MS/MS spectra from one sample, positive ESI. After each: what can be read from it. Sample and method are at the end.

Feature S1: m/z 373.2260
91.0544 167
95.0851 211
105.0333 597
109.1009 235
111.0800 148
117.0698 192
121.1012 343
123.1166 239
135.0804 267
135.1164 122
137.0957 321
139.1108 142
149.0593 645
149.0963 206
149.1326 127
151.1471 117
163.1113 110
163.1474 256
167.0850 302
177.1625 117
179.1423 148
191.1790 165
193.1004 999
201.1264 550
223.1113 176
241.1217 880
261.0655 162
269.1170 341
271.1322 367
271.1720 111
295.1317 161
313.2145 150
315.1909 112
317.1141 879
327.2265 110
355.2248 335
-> Low-mass fragments fit 163.1474 C12H19+, 151.1471 C11H19+, 149.1326 C11H17+, 149.0963 C10H13O+, 135.1164 C10H15+, 123.1166 C9H15+, 121.1012 C9H13+, 117.0698 C9H9+, 109.1009 C8H13+, 95.0851 C7H11+, 91.0544 C7H7+. Possible markers: 91.0544 (benzyl or tropylium). It comes off at 1093 s.

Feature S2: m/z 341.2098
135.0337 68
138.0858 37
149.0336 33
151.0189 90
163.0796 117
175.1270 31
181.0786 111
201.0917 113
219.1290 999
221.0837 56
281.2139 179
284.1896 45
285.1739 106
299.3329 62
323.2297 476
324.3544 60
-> Ion formula C22H29O3+; adduct and structure open. A better scan would help confirm this. Some main peaks are unassigned, so the spectrum may be mixed. It comes off at 1088 s.

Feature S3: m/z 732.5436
97.1010 55 C7H13+
111.1167 43 C8H15+
117.0907 177 C6H13O2+
131.0702 50 C6H11O3+
133.0855 999 C6H13O3+
177.1115 194 C8H17O4+
-> Tentatively CCCCCCCCCCCCOCCOCCOCCOCCOCCOCCOCCOCCOCCOCCOCCOCCO or a related isomer (C36H74O13, [M+NH4]+). Likely class: Organooxygen compounds. (p = 0.57). It comes off at 1090 s.
Ranked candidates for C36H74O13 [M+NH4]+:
  CCCCCCCCCCCCOCCOCCOCCOCCOCCOCCOCCOCCOCCOCCOCCOCCO: 57%
  not listed: 43%

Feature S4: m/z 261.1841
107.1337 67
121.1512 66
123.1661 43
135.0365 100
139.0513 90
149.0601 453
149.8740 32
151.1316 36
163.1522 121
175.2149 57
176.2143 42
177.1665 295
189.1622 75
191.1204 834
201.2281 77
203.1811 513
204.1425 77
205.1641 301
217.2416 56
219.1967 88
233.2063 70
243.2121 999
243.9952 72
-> Ion formula C17H25O2+; adduct and structure open. A better scan would help confirm this. Some main peaks are unassigned, so the spectrum may be mixed. It comes off at 1092 s.

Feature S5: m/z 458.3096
103.0387 999 C4H7O3+
121.0645 215 C8H9O+
133.0855 85
147.0649 35
147.0800 43 C10H11O+
165.0906 307 C10H13O2+
209.1165 73 C12H17O3+
233.1893 65 C16H25O+
277.2154 118 C18H29O2+
315.1793 65 C16H27O6+
329.1587 77 C16H25O7+
-> Ion C24H44NO7+, likely [M+NH4]+ of C24H40O7; structure open. Likely class: Benzene and substituted derivatives. (p = 0.89). It comes off at 1075 s.
Ranked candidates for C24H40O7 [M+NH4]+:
  CCCCCC(C)(C)c1ccc(OCCOCCOCCOCCOCC(=O)O)cc1: 20%
  CC(C)(C)CC(C)(C)c1ccc(OCCOCCOCCOCCOCC(=O)O)cc1 (in silico): 16%
  not listed: 64%

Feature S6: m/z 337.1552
91.0538 15 C7H7+
95.0852 40 C7H11+
97.1006 15 C7H13+
105.0332 38 C7H5O+
107.0853 15 C8H11+
109.1009 63 C8H13+
111.1162 15 C8H15+
121.1009 32 C9H13+
123.0803 13 C8H11O+
123.1165 57 C9H15+
135.0800 65 C9H11O+
135.1164 14 C10H15+
137.0956 25 C9H13O+
137.1321 21
139.1109 18 C9H15O+
149.0591 37
149.0956 21 C10H13O+
149.1313 14 C11H17+
151.1469 19
163.1116 16 C11H15O+
163.1472 16
165.1636 14
187.1113 12 C13H15O+
189.1269 18 C13H17O+
191.1795 16
209.1897 22
215.1062 12
215.1417 20 C15H19O+
263.2013 12
263.2382 13
281.1686 37
291.2667 25
301.2517 25
319.2609 68
319.3078 19
337.1552 999 precursor
-> Tentative composition C23H22NaO+. Another ion of the same compound would help confirm this. (p = 0.71). It comes off at 1088 s.

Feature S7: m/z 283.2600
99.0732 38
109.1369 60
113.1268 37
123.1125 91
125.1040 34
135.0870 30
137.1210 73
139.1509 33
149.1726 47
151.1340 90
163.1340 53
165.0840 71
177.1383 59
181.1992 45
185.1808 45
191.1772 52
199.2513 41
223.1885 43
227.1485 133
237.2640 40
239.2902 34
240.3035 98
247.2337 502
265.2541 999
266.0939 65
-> Tentative composition C18H35O2+. A better scan would help confirm this. It comes off at 1097 s.

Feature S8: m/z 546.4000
100.1117 36
103.0387 999 C4H7O3+
104.1066 48
121.0645 276 C8H9O+
133.0854 828
147.0647 83 C6H11O4+
147.0800 111 C10H11O+
149.0953 81 C10H13O+
165.0905 547 C10H13O2+
171.1487 32
177.1115 221
184.0725 74
191.1055 47 C12H15O2+
207.9975 244
209.1163 260 C12H17O3+
233.1895 76 C16H25O+
235.1172 45 C10H19O6+
247.2045 218 C17H27O+
277.2156 224 C18H29O2+
291.2310 495 C19H31O2+
315.1799 61 C16H27O6+
335.2564 96
339.2882 124 C21H39O3+
359.2066 41 C18H31O7+
403.2318 238 C20H35O8+
417.2093 126
441.2367 117
459.2472 443
460.3745 374
529.3755 69 C29H53O8+ (NH3 lost)
546.4075 179
-> Ion C29H56NO8+, likely [M+NH4]+ of C29H52O8; structure open. (p = 0.85). It comes off at 1080 s.
Ranked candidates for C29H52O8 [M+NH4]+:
  CCCCCCCCCc1ccc(OCCOCCOCCOCCOCCOCCOCCO)cc1: 19%
  CCCCCCC(C)(C)c1ccc(OCCOCCOCCOCCOCCOCCOCCO)cc1: 7%
  not listed: 74%

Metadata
Organism: Homo sapiens
Mass spectrometer: LTQ Orbitrap Velos
Preparation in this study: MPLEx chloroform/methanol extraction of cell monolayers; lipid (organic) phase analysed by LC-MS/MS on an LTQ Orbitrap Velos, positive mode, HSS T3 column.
Sample metadata: material: primary human airway epithelial cells; method: lipidomics LC-MS/MS positive mode, HSS T3 column, LTQ Orbitrap Velos; time: 48 h; treatment: mock infection
Dataset: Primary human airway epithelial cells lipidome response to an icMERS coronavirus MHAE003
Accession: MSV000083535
